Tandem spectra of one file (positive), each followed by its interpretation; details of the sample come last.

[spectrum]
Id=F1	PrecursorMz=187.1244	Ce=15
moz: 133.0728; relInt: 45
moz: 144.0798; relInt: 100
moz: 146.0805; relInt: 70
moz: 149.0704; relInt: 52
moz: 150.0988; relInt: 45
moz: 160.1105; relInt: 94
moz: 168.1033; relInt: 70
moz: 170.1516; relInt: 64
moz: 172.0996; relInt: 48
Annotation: Tentative composition C12H15N2+. A better scan would help confirm this. Much of the strong signal is not assigned to this ion. The spectrum may be mixed. Retention time: 12.1 min.

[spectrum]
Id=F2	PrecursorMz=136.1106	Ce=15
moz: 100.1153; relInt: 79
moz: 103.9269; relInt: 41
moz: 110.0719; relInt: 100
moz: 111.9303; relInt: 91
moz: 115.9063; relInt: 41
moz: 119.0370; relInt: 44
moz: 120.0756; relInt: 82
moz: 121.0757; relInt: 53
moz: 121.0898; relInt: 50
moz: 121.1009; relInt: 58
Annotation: Tentative composition C9H14N+. A better scan would help confirm this. Much of the strong signal is not assigned to this ion. The spectrum may be mixed. Retention time: 12.2 min.

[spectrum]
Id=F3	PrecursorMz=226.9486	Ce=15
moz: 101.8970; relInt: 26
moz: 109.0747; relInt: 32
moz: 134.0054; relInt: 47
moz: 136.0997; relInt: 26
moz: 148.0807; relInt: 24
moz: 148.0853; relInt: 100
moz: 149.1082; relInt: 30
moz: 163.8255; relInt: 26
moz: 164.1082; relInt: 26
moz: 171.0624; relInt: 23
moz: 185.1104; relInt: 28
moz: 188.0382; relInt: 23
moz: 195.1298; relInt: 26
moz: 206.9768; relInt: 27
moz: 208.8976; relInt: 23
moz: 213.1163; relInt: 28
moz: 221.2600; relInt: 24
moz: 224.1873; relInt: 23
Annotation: No confident formula. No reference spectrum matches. Retention time: 13.2 min.

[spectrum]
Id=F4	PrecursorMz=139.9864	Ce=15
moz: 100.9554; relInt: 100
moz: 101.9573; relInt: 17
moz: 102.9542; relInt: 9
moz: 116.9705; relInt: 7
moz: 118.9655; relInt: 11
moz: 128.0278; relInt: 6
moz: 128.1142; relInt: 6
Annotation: Reads as inorganic or metal-containing ion. Retention time: 13.4 min.

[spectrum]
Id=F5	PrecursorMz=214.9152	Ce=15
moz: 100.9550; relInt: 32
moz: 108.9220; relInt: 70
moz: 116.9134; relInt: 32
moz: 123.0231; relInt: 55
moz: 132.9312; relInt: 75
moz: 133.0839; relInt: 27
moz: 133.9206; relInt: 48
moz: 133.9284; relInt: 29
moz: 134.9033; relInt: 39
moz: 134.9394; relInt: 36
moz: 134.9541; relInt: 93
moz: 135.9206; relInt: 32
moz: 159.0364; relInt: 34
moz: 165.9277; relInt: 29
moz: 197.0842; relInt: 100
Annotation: Reads as inorganic or metal-containing ion. A better scan would help confirm this. Retention time: 13.5 min.

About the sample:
Acquired on: Waters SYNAPT G2-S
